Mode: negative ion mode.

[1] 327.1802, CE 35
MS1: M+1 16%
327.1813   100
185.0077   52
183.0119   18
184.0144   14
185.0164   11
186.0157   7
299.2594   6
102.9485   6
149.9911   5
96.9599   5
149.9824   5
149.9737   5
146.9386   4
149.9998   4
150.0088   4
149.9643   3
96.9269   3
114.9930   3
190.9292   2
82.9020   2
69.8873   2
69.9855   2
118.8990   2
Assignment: Ion formula probably C18H29O3S-. What was isolated is the M+2 isotope of that ion. It comes off at 623 s.

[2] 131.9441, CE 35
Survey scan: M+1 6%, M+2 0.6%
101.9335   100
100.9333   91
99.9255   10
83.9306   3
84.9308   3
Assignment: Likely inorganic or metal-containing ion. Estimated probability 0.80. It comes off at 624 s.

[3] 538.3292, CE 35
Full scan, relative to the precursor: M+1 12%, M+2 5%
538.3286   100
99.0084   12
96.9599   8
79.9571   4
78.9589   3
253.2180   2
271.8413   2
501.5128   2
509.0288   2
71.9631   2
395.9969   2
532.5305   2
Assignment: C30H49O6S-; most likely C30H50O6S as [M-H]-. No structure assigned. What was isolated is the M+1 isotope of that ion. Estimated probability 0.88. It comes off at 625 s.

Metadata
Source: Homo sapiens
MS platform: Thermo Fusion Tribrid Orbitrap
Preparation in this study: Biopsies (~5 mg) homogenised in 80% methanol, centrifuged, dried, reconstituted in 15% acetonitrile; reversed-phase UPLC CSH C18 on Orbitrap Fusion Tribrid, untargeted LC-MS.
Material: colon biopsy
Clinical group: ulcerative colitis
Treatment: before FMT-AID
This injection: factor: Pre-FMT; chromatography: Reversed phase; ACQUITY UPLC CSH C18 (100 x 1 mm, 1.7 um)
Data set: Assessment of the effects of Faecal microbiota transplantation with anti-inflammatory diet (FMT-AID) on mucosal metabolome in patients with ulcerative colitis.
